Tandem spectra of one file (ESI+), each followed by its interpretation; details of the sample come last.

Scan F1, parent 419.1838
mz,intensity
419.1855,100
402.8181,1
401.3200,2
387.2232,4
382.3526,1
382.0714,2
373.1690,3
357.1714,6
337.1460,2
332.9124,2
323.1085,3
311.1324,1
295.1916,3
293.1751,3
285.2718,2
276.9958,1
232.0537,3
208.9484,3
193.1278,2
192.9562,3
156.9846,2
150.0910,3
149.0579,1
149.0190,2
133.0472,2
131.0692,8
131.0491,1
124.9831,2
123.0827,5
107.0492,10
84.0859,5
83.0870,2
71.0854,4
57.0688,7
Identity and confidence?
Best ion formula, uncertain: C24H28NaO5+. This ion alone may not settle the call. Elutes at 973 s.

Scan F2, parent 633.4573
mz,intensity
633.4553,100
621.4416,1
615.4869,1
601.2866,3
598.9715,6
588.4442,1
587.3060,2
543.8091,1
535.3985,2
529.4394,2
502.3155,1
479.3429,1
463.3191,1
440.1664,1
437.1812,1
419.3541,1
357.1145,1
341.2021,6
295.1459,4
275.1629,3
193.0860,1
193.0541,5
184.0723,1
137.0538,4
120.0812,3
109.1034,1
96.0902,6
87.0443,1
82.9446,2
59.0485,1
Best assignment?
No confident match or formula. Elutes at 978 s.

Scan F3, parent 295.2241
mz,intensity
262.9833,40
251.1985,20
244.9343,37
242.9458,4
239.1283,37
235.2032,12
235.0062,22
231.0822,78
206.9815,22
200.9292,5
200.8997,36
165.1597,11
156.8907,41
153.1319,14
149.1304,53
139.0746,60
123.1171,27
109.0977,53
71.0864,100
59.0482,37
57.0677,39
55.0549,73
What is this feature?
Neutral losses: C2H4O2 to 235.2032. Elutes at 979 s.

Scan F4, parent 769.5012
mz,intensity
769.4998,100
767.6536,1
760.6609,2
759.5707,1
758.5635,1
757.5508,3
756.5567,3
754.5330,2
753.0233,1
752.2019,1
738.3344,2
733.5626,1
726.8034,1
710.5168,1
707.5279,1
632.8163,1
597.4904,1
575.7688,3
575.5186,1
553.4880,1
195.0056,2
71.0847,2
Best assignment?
Best ion formula, uncertain: C40H75NaO10P+. Elutes at 982 s.

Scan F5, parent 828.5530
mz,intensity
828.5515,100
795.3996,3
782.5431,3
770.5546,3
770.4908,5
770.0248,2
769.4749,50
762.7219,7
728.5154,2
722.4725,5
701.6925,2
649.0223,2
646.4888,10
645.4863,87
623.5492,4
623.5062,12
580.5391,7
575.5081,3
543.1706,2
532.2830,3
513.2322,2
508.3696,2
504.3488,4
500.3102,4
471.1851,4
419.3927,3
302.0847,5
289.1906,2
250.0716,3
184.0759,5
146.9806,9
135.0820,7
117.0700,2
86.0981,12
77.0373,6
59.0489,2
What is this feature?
Ion C46H80NNaO8P+, likely [M+Na]+ of C46H80NO8P; structure open. Likely class: Glycerophospholipids. Elutes at 982 s.
Fragment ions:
  146.9806 = C2H5NaO4P+
  184.0759 = C12H10NO+
  580.5391 = C38H71NNaO+
  769.4749 = C43H71NaO8P+ loss of C3H9N
  828.5515 = precursor

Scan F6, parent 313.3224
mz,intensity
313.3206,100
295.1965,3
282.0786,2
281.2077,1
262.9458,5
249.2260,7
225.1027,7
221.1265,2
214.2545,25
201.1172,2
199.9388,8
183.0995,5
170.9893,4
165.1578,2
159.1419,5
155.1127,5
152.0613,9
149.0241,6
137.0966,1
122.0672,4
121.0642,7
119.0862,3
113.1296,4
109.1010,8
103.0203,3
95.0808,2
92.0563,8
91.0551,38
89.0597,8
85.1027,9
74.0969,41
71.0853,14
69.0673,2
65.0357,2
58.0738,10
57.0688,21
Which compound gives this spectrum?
Best ion formula, uncertain: C19H41N2O+. Elutes at 984 s.

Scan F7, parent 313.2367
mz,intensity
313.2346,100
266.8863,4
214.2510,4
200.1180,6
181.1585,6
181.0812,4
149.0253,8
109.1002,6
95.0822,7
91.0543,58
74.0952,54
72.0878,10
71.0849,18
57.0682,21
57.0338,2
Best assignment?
No confident match or formula. Elutes at 990 s.

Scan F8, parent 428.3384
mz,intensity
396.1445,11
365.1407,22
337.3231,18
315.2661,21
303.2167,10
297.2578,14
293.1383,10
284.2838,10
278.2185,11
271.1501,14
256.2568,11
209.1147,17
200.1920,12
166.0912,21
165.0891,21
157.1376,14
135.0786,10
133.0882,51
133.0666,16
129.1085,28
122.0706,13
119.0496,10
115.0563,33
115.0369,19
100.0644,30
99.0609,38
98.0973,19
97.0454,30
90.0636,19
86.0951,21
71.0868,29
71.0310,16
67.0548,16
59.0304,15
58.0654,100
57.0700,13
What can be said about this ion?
Best ion formula, uncertain: C24H46NO5+. Much of the strong signal is not assigned to this ion. Elutes at 991 s.

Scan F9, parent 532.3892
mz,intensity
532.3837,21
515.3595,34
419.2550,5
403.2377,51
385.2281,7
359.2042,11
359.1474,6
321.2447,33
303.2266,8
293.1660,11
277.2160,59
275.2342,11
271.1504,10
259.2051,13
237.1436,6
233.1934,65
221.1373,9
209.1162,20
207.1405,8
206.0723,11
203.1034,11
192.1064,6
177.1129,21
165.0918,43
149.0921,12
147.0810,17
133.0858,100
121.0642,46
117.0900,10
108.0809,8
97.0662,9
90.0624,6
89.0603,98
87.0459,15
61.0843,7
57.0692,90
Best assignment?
Likely CC(C)(C)CC(C)(C)c1ccc(OCCOCCOCCOCCOCCOCCOCCO)cc1 (C28H50O8, [M+NH4]+). Likely class: Benzene and substituted derivatives. Elutes at 994 s.
Fragment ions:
  57.0692 = C4H9+ from *C(C)(C)C
  117.0900 = C6H13O2+
  121.0642 = C8H9O+
  147.0810 = C10H11O+
  165.0918 = C10H13O2+
  206.0723 = C15H10O+•
  209.1162 = C12H17O3+
  259.2051 = C18H27O+
  277.2160 = C18H29O2+ from *CCOCCOc1ccc(C(C)(C)CC(C)(C)C)cc1
  359.2042 = C18H31O7+
  515.3595 = C28H51O8+ loss of NH3
  532.3837 = precursor
Structure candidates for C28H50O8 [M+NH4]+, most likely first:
  CC(C)(C)CC(C)(C)c1ccc(OCCOCCOCCOCCOCCOCCOCCO)cc1 0.77
  not listed 0.23

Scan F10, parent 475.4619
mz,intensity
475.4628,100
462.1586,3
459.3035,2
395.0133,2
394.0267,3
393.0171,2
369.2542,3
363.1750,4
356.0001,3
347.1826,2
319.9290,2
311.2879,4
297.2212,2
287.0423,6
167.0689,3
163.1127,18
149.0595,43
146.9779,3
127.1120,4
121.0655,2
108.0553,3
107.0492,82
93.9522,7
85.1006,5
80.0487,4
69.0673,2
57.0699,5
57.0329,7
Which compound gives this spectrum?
No annotation. Elutes at 997 s.

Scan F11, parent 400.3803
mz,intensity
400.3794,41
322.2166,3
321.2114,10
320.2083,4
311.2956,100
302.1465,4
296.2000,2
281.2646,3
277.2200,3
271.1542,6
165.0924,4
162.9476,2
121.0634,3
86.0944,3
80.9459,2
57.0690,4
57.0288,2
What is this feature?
Best ion formula, uncertain: C24H50NO3+. Elutes at 998 s.
Fragment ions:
  311.2956 = C20H39O2+ loss of C4H11NO
  400.3794 = precursor

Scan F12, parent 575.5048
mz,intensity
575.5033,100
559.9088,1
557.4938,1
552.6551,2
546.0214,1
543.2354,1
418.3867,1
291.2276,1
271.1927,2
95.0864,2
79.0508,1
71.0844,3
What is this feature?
Neutral losses: H2O to 557.4938. Elutes at 1001 s.

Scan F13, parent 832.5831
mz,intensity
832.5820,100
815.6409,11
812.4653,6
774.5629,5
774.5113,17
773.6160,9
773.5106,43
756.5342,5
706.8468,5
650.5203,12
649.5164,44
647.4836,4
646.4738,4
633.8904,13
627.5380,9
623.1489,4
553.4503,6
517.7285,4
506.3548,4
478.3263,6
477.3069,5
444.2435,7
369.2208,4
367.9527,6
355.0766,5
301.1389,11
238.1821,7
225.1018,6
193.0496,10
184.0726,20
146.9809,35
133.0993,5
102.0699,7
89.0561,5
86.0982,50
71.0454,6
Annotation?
Best ion formula, uncertain: C46H84NNaO8P+. Likely class: Glycerophospholipids. Elutes at 1001 s.
Fragment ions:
  146.9809 = C2H5NaO4P+
  193.0496 = C10H9O4+
  506.3548 = C24H54NNaO6P+
  646.4738 = C33H70NNaO7P+
  773.5106 = C43H75NaO8P+ loss of C3H9N
  832.5820 = precursor

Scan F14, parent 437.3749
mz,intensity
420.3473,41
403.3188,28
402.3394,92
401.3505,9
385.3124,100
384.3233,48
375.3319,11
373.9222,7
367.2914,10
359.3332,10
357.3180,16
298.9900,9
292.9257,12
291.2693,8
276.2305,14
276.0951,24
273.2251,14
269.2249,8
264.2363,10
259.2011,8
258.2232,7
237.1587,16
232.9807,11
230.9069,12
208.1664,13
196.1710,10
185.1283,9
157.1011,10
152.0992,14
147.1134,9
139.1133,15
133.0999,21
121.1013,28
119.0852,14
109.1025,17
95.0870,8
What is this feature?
Neutral losses: NH3 to 420.3473. Elutes at 1002 s.

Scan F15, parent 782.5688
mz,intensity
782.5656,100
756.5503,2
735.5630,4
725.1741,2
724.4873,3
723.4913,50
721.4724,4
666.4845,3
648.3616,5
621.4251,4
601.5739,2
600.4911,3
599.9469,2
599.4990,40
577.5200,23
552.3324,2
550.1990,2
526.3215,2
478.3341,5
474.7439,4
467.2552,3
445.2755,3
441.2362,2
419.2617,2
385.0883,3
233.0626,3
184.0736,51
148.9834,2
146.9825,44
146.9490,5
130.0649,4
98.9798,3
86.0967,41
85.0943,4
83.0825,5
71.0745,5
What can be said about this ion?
Best ion formula, uncertain: C42H82NNaO8P+. Likely class: Glycerophospholipids. Elutes at 1004 s.
Fragment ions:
  86.0967 = C5H12N+
  130.0649 = C9H8N+
  146.9825 = C2H5NaO4P+
  441.2362 = C21H39NaO6P+
  467.2552 = C23H41NaO6P+
  621.4251 = C34H63NaO6P+
  666.4845 = C36H70NNaO6P+
  723.4913 = C39H73NaO8P+ loss of C3H9N
  724.4873 = C38H72NNaO8P+ loss of C4H10
  782.5656 = precursor

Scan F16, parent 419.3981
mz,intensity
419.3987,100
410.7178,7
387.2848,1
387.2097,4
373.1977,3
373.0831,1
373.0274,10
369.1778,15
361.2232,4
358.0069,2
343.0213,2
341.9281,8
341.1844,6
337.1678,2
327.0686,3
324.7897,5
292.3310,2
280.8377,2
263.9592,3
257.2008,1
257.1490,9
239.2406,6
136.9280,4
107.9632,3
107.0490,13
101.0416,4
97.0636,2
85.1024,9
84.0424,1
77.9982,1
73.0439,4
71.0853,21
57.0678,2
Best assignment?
Composition C25H52N2NaO+; not identified further. This ion alone may not settle the call. Elutes at 1007 s.

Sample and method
Species: Mus musculus
Mass spectrometer: 6545 Q-TOF LC/MS
Health: ARDS
Treatment: ARDS, sham treatment
Latitude and longitude as deposited: 40.00 N, 83.02 W
Material: bronchoalveolar lavage fluid
Extract: chloroform-methanol-water (1:3:1)
Study: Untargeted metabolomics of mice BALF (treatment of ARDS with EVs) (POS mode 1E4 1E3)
